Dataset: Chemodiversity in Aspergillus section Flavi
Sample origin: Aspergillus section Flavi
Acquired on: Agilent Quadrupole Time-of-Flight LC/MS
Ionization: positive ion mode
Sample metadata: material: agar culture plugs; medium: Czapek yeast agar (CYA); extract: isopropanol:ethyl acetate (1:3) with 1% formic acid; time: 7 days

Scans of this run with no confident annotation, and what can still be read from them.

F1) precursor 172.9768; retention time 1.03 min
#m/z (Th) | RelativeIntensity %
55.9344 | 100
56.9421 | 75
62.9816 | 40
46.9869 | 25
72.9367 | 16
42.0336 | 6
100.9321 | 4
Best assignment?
Reads as inorganic or metal-containing ion. Estimated probability 0.80.

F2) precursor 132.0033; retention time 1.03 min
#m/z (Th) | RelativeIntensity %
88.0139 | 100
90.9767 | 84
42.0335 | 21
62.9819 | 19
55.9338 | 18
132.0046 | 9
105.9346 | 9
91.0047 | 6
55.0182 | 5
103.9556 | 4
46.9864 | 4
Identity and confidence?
Likely salt cluster ion: C3H4NO2Na2+. This scan alone may not settle the call. Estimated probability 0.95.

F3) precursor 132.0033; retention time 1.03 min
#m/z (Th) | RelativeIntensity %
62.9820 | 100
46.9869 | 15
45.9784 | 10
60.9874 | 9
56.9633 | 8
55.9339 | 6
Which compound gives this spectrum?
Reads as inorganic or metal-containing ion. Estimated probability 0.80.

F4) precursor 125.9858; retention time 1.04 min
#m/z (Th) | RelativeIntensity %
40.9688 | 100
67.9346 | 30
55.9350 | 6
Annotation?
Reads as inorganic or metal-containing ion. Estimated probability 0.80.

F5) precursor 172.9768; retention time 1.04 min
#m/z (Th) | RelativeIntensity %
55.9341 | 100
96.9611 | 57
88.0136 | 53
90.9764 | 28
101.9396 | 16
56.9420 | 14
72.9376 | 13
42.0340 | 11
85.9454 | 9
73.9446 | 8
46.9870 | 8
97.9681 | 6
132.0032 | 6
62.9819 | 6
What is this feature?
Reads as inorganic or metal-containing ion. Estimated probability 0.80.

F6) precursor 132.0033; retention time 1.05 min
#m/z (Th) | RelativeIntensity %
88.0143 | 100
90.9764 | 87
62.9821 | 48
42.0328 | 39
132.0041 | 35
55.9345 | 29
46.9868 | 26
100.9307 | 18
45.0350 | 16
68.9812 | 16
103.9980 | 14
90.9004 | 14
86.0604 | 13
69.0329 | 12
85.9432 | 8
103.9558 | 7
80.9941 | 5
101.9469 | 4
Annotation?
Reads as inorganic or metal-containing ion. This scan alone may not settle the call. Estimated probability 0.78.

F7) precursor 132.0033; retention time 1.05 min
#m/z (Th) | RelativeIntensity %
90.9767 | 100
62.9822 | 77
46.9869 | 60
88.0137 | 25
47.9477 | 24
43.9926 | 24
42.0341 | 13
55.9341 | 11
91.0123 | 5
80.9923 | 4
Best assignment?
Reads as inorganic or metal-containing ion. Estimated probability 0.80.

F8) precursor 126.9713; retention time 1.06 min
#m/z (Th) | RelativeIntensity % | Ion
84.9609 | 100 | CH3Cl2+ (loss of C2H2O)
96.9611 | 62 | C2H3Cl2+ (loss of CH2O)
55.9338 | 42 | 
98.9613 | 27 | 
57.9334 | 23 | 
56.9650 | 12 | 
110.0182 | 9 | 
Identity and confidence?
Tentative composition C3H5Cl2O+. This scan alone may not settle the call. Estimated probability 0.60.
Possible structures for C3H4Cl2O [M+H]+ (probability): Bis(chloromethyl) ketone, O=C(CCl)CCl: 19% | other: 81%

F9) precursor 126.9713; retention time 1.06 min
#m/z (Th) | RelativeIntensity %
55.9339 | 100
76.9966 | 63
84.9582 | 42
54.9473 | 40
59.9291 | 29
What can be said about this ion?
Reads as inorganic or metal-containing ion. Estimated probability 0.80.

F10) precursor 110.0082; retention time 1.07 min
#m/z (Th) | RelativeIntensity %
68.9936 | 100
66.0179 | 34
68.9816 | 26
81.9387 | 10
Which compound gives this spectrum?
Tentative composition CH4NO5+. Some main peaks are unassigned, so the spectrum may be mixed.

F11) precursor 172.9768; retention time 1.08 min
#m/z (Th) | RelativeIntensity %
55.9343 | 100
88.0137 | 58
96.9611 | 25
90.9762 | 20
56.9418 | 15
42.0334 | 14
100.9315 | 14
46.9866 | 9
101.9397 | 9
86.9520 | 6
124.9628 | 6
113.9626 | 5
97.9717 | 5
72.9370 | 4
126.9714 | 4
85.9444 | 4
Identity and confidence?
Reads as inorganic or metal-containing ion. Estimated probability 0.80.

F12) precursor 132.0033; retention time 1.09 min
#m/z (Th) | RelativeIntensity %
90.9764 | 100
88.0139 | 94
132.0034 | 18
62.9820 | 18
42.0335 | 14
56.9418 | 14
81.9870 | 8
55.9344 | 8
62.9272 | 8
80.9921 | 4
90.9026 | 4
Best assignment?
Reads as inorganic or metal-containing ion. This scan alone may not settle the call. Estimated probability 0.78.

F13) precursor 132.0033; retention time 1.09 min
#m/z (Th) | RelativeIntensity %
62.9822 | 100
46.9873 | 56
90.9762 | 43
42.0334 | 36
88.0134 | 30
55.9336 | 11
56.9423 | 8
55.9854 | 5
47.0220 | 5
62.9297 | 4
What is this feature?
Reads as inorganic or metal-containing ion. Estimated probability 0.80.

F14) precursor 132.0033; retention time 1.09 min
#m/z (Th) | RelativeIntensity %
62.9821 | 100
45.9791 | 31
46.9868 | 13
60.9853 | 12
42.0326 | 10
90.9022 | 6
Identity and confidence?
Reads as inorganic or metal-containing ion. Estimated probability 0.80.

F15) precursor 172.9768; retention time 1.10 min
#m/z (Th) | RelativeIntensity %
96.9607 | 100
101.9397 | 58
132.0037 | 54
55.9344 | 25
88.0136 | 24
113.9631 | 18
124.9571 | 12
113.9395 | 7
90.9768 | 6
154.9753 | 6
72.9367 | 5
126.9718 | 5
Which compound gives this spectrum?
Reads as inorganic or metal-containing ion. Estimated probability 0.80.

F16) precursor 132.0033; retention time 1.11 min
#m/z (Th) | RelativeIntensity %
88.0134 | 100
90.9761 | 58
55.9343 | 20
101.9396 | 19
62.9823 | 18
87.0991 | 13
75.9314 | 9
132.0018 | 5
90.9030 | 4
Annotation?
Reads as inorganic or metal-containing ion. This scan alone may not settle the call. Estimated probability 0.78.
